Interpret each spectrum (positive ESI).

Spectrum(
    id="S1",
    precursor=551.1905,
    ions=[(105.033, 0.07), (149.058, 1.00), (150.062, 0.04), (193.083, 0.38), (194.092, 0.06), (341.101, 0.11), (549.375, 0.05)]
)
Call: Tentative composition C30H31O10+. This ion alone may not settle the call. Much of the strong signal is not assigned to this ion. It comes off at 359 s.

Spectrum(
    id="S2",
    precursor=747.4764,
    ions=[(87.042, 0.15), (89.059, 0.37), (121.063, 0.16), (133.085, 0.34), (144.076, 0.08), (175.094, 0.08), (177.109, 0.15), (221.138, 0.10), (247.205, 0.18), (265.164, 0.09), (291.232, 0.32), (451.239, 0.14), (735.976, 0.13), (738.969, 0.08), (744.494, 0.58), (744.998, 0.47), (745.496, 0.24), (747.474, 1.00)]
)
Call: Small ions: 89.059 C4H9O2+. No confident formula. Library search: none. It comes off at 372 s.

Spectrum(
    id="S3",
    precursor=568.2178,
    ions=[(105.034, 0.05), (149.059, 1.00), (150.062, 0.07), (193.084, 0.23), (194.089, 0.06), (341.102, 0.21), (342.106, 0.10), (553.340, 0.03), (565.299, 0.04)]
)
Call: Tentative composition C30H34NO10+. This ion alone may not settle the call. It comes off at 358 s.
Peak assignments: 341.102 = C19H17O6+ | 149.059 = C9H9O2+ | 105.034 = C7H5O+

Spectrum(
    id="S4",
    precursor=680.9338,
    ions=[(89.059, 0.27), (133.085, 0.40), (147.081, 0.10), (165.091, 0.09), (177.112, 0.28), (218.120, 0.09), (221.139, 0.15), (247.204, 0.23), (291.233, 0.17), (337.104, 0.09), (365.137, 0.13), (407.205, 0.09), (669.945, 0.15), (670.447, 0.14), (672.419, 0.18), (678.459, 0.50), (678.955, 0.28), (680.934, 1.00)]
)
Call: Small ions: 89.059 C4H9O2+. No confident formula. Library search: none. It comes off at 372 s.

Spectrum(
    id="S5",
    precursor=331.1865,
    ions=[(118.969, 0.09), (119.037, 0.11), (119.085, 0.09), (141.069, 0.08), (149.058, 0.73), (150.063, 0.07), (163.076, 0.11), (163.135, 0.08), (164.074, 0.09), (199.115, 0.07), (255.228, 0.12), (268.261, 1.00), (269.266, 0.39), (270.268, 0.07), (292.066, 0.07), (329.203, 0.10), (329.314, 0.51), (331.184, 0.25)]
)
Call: Tentative composition C18H28NaO4+. A better scan would help confirm this. Much of the strong signal is not assigned to this ion. It comes off at 345 s.

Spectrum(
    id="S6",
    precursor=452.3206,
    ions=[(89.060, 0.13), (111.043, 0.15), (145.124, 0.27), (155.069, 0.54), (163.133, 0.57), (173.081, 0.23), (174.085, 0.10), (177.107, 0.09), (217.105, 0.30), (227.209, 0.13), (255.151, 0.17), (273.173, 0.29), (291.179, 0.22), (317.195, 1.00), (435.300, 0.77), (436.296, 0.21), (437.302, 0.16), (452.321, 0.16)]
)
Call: Small ions: 163.133 C8H19O3+, 89.060 C4H9O2+. No confident formula. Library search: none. It comes off at 358 s.

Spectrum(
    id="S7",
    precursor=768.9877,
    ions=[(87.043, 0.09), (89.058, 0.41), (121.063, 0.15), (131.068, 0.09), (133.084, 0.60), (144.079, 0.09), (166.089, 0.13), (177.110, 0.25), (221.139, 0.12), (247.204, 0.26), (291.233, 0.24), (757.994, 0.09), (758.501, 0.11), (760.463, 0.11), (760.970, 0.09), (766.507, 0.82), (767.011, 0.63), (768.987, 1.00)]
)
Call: No confident formula. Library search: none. It comes off at 371 s.

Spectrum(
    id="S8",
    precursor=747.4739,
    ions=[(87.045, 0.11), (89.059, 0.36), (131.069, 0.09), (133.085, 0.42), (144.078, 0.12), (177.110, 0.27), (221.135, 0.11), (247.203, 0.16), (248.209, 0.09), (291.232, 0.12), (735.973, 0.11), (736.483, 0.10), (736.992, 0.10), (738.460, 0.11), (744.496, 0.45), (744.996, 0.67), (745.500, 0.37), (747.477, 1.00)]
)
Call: Small ions: 89.059 C4H9O2+, 87.045 C4H7O2+. No confident formula. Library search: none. It comes off at 372 s.

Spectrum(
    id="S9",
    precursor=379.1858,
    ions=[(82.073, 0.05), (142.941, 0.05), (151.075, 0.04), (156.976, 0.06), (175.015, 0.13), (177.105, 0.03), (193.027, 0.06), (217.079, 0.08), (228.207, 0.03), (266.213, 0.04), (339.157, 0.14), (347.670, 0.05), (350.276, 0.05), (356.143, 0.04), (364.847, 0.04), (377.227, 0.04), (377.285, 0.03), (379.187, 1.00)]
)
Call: Tentative composition C22H28NaO4+. A better scan would help confirm this. It comes off at 342 s.

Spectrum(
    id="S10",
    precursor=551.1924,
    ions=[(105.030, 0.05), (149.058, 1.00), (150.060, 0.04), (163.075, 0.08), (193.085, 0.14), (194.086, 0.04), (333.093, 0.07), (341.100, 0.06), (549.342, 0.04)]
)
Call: Tentative composition C30H31O10+. This ion alone may not settle the call. Much of the strong signal is not assigned to this ion. It comes off at 360 s.

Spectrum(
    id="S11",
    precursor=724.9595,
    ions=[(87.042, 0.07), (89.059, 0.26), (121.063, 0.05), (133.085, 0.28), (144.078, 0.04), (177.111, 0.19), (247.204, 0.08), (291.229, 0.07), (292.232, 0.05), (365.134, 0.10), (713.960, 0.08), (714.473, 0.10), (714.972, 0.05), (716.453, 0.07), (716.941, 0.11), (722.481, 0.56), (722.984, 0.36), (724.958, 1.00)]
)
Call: Small ions: 89.059 C4H9O2+. No confident formula. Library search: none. It comes off at 372 s.

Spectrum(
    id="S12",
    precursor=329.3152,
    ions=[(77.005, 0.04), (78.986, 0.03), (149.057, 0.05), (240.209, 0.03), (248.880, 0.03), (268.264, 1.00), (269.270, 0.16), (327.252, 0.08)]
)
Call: Candidate ion formulas, none certain: C19H41N2O2+ 0.23. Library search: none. It comes off at 357 s.

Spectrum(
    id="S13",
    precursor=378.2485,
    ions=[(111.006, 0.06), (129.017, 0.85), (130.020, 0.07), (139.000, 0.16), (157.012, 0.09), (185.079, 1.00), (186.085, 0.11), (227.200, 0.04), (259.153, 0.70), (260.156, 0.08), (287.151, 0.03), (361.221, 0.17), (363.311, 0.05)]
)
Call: The ion is C18H36NO7+. This ion alone may not settle the call. It comes off at 376 s.

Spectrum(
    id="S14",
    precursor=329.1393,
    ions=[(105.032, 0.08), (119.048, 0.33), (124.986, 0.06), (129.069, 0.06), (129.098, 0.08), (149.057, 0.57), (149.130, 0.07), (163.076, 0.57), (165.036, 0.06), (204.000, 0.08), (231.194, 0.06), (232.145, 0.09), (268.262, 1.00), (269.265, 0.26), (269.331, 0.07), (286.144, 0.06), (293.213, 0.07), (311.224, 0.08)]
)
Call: Tentative composition C19H21O5+. A better scan would help confirm this. Much of the strong signal is not assigned to this ion. It comes off at 343 s.

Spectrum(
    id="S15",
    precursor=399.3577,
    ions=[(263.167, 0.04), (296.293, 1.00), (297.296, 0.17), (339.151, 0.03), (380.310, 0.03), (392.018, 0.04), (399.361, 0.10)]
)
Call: Ion C23H47N2O3+, likely [M+H]+ of C23H46N2O3; structure open. A better scan would help confirm this. It comes off at 348 s.
Chance of each structure for C23H46N2O3 [M+H]+: 34% pendecamaine, CCCCCCCCCCCCCCCC(=O)NCCC[N+](C)(C)CC(=O)[O-] | 66% something else
Peak assignments: 399.361 = precursor | 296.293 = C19H38NO+

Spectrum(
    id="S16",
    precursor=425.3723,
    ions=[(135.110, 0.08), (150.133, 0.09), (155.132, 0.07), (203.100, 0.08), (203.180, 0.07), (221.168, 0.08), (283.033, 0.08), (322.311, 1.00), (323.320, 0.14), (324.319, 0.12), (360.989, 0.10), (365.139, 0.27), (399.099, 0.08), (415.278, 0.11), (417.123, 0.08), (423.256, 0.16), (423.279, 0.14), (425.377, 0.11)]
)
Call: Tentative composition C25H49N2O3+. It comes off at 360 s.

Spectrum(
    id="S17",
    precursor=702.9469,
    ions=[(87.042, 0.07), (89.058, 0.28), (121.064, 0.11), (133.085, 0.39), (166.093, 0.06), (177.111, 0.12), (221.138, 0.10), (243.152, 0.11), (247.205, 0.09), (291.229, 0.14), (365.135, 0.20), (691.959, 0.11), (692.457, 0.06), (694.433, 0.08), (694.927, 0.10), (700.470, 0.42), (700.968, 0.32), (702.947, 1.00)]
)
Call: No confident formula. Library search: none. It comes off at 372 s.

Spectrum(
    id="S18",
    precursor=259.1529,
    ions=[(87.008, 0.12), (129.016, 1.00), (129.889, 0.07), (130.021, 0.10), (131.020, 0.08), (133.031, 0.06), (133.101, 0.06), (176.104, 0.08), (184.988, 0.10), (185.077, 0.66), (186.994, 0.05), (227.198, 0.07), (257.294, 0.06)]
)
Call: Small ions: 133.101 C10H13+, 87.008 C3H3O3+. No confident formula. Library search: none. It comes off at 375 s.

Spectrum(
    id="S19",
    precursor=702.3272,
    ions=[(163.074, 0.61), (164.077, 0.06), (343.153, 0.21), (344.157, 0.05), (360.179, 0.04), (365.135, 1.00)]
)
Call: Tentatively Di(propylene glycol) dibenzoate, CC(COCC(C)OC(=O)c1ccccc1)OC(=O)c1ccccc1 or a related isomer (C20H22O5, [2M+NH4]+). This ion alone may not settle the call. It comes off at 367 s.
Peak assignments: 365.135 = C22H21O5+ | 343.153 = C20H23O5+ | 163.074 = C10H11O2+

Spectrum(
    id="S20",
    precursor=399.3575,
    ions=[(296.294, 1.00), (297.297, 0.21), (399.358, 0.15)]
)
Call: [M+H]+ of C23H46N2O3; probably pendecamaine, CCCCCCCCCCCCCCCC(=O)NCCC[N+](C)(C)CC(=O)[O-] or a near isomer. Class: Carboxylic acids and derivatives. It comes off at 349 s.
Chance of each structure for C23H46N2O3 [M+H]+: 80% pendecamaine, CCCCCCCCCCCCCCCC(=O)NCCC[N+](C)(C)CC(=O)[O-] | 20% something else
Peak assignments: 399.358 = precursor | 296.294 = C19H38NO+

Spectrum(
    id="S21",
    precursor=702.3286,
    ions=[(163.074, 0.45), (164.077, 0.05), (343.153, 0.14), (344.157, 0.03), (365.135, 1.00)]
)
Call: Tentative composition C40H48NO10+. This ion alone may not settle the call. It comes off at 365 s.
Peak assignments: 365.135 = C22H21O5+ | 343.153 = C20H23O5+ | 163.074 = C10H11O2+

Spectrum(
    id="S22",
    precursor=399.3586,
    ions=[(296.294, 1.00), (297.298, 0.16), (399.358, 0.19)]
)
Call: [M+H]+ of C23H46N2O3; probably pendecamaine, CCCCCCCCCCCCCCCC(=O)NCCC[N+](C)(C)CC(=O)[O-] or a near isomer. Class: Carboxylic acids and derivatives. It comes off at 348 s.
Chance of each structure for C23H46N2O3 [M+H]+: 80% pendecamaine, CCCCCCCCCCCCCCCC(=O)NCCC[N+](C)(C)CC(=O)[O-] | 20% something else
Peak assignments: 399.358 = precursor | 296.294 = C19H38NO+

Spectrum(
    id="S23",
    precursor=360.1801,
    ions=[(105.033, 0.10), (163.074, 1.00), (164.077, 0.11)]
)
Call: [M+NH4]+ of C20H22O5; best candidate, uncertain: Di(propylene glycol) dibenzoate, CC(COCC(C)OC(=O)c1ccccc1)OC(=O)c1ccccc1. It comes off at 356 s.
Chance of each structure for C20H22O5 [M+NH4]+: 63% Di(propylene glycol) dibenzoate, CC(COCC(C)OC(=O)c1ccccc1)OC(=O)c1ccccc1 | 14% 2-(2-benzoyloxypropoxy)propyl benzoate, CC(COC(=O)c1ccccc1)OCC(C)OC(=O)c1ccccc1 | 6% 2-(1-benzoyloxypropan-2-yloxy)propyl benzoate, CC(COC(=O)c1ccccc1)OC(C)COC(=O)c1ccccc1 | 4% 3-(3-benzoyloxypropoxy)propyl benzoate, O=C(OCCCOCCCOC(=O)c1ccccc1)c1ccccc1 | 13% something else
Peak assignments: 163.074 = C10H11O2+ | 105.033 = C7H5O+

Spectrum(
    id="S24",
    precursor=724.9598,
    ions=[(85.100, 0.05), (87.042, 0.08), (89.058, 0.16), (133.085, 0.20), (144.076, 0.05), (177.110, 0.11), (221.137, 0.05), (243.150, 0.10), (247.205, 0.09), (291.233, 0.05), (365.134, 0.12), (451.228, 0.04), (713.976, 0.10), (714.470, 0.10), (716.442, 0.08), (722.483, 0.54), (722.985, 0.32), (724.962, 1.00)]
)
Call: Small ions: 144.076 C5H10N3O2+, 85.100 C6H13+. No confident formula. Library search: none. It comes off at 371 s.

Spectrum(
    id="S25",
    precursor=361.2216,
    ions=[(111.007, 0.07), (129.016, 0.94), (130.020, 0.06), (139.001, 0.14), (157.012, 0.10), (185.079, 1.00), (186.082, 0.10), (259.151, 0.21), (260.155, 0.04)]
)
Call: The ion is C18H33O7+. A better scan would help confirm this. It comes off at 375 s.

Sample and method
Source: Homo sapiens
MS platform: maXis
Preparation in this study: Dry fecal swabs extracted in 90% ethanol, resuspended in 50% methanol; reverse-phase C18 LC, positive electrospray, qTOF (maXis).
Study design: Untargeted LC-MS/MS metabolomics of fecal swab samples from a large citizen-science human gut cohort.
Material: feces
Extract: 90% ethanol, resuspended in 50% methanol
Data set: AmericanGut3K dataset
